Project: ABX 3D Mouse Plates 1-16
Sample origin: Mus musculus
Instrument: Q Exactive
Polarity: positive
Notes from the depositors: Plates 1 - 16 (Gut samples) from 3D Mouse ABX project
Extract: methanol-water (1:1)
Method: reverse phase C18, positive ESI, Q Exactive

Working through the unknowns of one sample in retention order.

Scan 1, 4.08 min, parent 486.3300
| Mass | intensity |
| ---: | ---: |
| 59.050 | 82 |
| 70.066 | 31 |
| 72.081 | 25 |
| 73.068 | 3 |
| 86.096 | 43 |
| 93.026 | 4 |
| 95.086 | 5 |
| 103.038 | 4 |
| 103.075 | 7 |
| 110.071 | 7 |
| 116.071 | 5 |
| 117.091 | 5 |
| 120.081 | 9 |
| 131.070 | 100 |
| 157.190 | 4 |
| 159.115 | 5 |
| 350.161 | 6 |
Ion formula probably C23H44N5O6+. A better scan would help confirm this.

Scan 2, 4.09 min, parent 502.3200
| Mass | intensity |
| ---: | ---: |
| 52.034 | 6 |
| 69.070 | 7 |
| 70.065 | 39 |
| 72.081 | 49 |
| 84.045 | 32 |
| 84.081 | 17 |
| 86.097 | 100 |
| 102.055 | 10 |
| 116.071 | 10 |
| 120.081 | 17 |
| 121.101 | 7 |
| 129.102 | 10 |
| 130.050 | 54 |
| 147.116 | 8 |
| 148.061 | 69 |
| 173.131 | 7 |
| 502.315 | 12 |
Tentative formulas, best first: C26H48NO6S+ (85% of fragment height). If C26H48NO6S+: main product ions: 148.061 C5H10NO4+, 130.050 C5H8NO3+, 86.097 C5H12N+, 72.081 C4H10N+. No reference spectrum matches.

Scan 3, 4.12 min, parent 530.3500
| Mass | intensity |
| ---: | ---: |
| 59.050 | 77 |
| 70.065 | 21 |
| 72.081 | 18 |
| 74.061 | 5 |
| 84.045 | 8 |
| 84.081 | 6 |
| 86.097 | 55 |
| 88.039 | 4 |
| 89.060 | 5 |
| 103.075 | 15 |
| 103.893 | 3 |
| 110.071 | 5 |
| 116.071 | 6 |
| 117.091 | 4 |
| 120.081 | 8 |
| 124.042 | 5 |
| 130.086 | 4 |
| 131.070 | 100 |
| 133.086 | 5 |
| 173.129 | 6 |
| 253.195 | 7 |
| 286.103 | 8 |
By mass alone: 131.070 C6H11O3+, 120.081 C8H10N+, 103.075 C5H11O2+, 86.097 C5H12N+, 84.045 C4H6NO+, 72.081 C4H10N+, 70.065 C4H8N+, 59.050 C3H7O+. Tentative formulas, best first: C28H52NO6S+ (94% of fragment height). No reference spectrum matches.

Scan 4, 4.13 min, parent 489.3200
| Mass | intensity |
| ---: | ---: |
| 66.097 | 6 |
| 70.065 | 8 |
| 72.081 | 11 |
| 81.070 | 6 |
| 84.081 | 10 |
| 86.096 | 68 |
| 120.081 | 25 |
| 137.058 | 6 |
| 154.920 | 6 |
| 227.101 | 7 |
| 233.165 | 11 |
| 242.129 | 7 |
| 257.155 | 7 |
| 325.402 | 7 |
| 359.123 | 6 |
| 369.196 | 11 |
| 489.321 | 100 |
By mass alone: 120.081 C8H10N+, 86.096 C5H12N+, 84.081 C5H10N+, 81.070 C6H9+, 72.081 C4H10N+, 70.065 C4H8N+. Formula: undetermined. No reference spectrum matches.

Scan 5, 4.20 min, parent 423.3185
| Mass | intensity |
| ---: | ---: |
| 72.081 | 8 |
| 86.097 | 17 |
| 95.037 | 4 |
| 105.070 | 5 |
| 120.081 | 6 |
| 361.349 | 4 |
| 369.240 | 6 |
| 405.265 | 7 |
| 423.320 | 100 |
C22H44N2NaO4+; most likely C22H44N2O4 as [M+Na]+. No structure assigned. This ion alone may not settle the call.

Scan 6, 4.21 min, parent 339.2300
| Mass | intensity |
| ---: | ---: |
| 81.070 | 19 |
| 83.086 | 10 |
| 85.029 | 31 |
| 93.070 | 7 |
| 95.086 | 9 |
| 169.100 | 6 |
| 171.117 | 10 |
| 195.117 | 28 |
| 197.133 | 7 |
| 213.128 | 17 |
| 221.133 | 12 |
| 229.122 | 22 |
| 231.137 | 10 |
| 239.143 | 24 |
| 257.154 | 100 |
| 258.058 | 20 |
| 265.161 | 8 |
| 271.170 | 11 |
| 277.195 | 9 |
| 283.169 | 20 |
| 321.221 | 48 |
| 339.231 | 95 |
Fragments: 321.221 C23H29O+, 257.154 C17H21O2+, 195.117 C15H15+, 85.029 C4H5O2+. Ion formula probably C23H31O2+.

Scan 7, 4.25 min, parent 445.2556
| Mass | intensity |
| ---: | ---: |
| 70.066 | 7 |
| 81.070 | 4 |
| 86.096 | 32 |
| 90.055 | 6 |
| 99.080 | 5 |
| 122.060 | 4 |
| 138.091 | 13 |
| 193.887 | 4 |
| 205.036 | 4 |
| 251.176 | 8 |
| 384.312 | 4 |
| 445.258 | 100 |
By mass alone: 99.080 C6H11O+, 90.055 C3H8NO2+, 86.096 C5H12N+, 81.070 C6H9+, 70.066 C4H8N+. Formula: undetermined. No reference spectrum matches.

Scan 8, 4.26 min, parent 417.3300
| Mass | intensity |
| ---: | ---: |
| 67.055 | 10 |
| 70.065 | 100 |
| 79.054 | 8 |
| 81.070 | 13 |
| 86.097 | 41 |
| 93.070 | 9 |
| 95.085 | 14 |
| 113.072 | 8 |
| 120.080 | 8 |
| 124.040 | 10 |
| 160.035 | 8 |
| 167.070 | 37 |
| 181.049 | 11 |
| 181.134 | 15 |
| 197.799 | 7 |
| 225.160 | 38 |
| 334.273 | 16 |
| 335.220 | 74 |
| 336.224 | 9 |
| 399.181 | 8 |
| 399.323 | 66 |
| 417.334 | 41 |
By mass alone: 124.040 C6H6NO2+, 95.085 C7H11+, 93.070 C7H9+, 86.097 C5H12N+, 81.070 C6H9+, 79.054 C6H7+, 70.065 C4H8N+, 67.055 C5H7+. Formula: undetermined. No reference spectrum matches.

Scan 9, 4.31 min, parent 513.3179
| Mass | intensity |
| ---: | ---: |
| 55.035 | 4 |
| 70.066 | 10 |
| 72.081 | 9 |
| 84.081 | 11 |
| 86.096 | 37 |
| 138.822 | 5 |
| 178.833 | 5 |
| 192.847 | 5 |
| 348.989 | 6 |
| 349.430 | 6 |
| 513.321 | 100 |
By mass alone: 86.096 C5H12N+, 84.081 C5H10N+, 72.081 C4H10N+, 70.066 C4H8N+. Formula: undetermined. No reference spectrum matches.

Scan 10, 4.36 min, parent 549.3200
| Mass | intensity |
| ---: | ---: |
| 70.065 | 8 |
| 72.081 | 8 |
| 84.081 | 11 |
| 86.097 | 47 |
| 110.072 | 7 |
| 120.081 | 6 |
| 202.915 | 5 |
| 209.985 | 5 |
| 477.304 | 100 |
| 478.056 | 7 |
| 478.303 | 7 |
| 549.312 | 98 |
By mass alone: 120.081 C8H10N+, 86.097 C5H12N+, 84.081 C5H10N+, 72.081 C4H10N+, 70.065 C4H8N+. Formula: undetermined. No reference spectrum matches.

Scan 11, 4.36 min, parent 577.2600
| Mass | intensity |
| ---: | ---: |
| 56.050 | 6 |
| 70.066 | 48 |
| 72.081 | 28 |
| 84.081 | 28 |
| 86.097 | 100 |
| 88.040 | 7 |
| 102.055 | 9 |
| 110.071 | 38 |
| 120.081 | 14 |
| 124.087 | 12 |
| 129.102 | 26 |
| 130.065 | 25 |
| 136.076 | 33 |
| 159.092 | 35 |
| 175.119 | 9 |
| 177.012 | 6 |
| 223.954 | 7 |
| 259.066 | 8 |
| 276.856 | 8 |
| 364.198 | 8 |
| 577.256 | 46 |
By mass alone: 159.092 C10H11N2+, 136.076 C8H10NO+, 129.102 C6H13N2O+, 110.071 C5H8N3+, 86.097 C5H12N+, 84.081 C5H10N+, 72.081 C4H10N+, 70.066 C4H8N+. Formula: undetermined. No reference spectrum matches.

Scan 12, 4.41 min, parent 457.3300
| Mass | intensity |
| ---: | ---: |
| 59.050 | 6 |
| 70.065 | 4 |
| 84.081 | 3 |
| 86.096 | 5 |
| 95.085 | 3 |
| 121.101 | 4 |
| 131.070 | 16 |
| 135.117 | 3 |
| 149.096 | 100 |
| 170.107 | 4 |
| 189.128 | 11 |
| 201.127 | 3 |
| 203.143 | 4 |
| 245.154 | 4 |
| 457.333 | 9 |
Ion formula probably C29H45O4+. The call may need more than this one scan.

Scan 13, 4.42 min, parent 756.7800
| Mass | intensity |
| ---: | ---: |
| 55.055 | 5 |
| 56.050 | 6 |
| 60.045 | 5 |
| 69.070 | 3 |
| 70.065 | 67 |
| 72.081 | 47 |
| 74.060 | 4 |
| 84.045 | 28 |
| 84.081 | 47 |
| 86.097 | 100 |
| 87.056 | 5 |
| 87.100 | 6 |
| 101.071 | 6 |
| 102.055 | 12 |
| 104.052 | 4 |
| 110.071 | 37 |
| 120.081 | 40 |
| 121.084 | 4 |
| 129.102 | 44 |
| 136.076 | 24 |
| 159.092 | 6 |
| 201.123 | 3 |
By mass alone: 136.076 C8H10NO+, 120.081 C8H10N+, 110.071 C5H8N3+, 86.097 C5H12N+, 84.081 C5H10N+, 84.045 C4H6NO+, 72.081 C4H10N+, 70.065 C4H8N+. Formula: undetermined. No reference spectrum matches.

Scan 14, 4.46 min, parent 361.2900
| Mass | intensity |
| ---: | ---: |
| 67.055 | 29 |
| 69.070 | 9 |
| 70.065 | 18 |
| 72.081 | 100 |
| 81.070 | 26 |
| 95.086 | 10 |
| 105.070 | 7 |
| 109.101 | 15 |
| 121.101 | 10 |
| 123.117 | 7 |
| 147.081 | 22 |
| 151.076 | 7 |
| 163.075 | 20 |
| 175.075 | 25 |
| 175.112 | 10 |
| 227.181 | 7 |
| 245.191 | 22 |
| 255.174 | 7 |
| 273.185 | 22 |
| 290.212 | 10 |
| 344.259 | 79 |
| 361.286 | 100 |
By mass alone: 121.101 C9H13+, 109.101 C8H13+, 95.086 C7H11+, 81.070 C6H9+, 72.081 C4H10N+, 70.065 C4H8N+, 69.070 C5H9+, 67.055 C5H7+. Formula: undetermined. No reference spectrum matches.

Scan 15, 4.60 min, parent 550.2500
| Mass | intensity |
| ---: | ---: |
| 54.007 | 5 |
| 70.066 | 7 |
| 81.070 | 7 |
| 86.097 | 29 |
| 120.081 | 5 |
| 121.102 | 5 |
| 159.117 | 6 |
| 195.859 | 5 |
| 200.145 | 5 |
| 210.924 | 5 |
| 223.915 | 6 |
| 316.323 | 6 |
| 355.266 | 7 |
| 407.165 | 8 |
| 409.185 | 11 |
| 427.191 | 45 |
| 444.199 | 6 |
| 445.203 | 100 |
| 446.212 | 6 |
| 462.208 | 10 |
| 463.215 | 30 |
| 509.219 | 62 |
By mass alone: 159.117 C12H15+, 121.102 C9H13+, 120.081 C8H10N+, 86.097 C5H12N+, 81.070 C6H9+, 70.066 C4H8N+. Formula: undetermined. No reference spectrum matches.

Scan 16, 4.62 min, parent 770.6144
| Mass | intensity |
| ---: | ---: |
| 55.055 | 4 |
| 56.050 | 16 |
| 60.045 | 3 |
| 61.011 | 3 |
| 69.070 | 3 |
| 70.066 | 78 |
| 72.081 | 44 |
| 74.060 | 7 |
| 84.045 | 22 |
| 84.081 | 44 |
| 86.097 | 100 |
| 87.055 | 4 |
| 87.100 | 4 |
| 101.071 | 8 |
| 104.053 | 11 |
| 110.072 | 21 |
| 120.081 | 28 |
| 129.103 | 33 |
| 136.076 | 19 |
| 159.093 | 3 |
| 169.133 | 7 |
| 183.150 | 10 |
By mass alone: 129.103 C6H13N2O+, 120.081 C8H10N+, 110.072 C5H8N3+, 86.097 C5H12N+, 84.081 C5H10N+, 84.045 C4H6NO+, 72.081 C4H10N+, 70.066 C4H8N+. Formula: undetermined. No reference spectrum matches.

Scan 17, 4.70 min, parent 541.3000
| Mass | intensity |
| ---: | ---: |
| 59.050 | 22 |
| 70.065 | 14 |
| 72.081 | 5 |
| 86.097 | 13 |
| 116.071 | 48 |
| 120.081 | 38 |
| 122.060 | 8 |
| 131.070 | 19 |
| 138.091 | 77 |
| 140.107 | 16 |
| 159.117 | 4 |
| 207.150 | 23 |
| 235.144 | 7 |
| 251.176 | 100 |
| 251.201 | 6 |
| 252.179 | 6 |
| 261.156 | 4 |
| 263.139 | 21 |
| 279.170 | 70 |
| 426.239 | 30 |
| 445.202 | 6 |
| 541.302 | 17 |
Fragment formulas: 279.170 C15H23N2O3+, 251.176 C14H23N2O2+, 138.091 C8H12NO+, 116.071 C5H10NO2+. C29H41N4O6+; most likely C29H40N4O6 as [M+H]+. No structure assigned.

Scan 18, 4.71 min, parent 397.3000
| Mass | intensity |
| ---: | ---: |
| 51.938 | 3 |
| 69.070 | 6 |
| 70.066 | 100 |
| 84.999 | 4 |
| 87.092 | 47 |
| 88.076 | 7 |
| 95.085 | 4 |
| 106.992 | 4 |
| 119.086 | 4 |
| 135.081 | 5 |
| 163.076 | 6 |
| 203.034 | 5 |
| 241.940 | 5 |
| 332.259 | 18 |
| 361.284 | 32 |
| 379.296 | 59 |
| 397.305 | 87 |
By mass alone: 88.076 C4H10NO+, 87.092 C4H11N2+, 70.066 C4H8N+, 69.070 C5H9+. Formula: undetermined. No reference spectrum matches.

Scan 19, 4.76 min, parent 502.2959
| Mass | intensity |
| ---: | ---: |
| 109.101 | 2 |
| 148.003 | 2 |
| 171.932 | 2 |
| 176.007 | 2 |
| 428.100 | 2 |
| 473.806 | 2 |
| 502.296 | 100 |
Ion formula probably C32H40NO4+. A better scan would help confirm this.

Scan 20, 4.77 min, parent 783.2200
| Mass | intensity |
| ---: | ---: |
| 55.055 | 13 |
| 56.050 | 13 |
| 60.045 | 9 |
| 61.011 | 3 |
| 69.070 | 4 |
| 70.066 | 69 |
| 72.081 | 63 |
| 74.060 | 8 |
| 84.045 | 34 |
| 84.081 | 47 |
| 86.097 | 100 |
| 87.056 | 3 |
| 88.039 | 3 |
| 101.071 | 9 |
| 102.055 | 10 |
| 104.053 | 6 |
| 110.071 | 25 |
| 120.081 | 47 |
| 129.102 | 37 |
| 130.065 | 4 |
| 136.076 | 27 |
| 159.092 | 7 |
By mass alone: 136.076 C8H10NO+, 129.102 C6H13N2O+, 120.081 C8H10N+, 86.097 C5H12N+, 84.081 C5H10N+, 84.045 C4H6NO+, 72.081 C4H10N+, 70.066 C4H8N+. Formula: undetermined. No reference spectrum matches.

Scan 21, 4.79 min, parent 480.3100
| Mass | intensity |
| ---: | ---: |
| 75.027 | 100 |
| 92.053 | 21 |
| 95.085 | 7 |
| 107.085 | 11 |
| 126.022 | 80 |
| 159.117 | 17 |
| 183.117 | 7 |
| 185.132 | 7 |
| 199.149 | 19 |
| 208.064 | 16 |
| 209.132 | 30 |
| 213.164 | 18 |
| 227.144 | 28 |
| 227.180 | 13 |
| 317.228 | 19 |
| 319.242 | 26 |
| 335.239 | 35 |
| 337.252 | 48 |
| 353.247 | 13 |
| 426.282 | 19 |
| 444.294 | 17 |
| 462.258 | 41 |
By mass alone: 159.117 C12H15+, 107.085 C8H11+, 95.085 C7H11+. Formula: undetermined. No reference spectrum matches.

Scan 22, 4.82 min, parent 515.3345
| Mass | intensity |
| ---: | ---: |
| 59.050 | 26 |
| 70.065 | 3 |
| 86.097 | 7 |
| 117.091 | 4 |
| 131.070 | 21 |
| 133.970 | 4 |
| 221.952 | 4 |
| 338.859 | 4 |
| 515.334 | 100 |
By mass alone: 131.070 C6H11O3+, 117.091 C6H13O2+, 86.097 C5H12N+, 70.065 C4H8N+, 59.050 C3H7O+. Formula: undetermined. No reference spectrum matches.
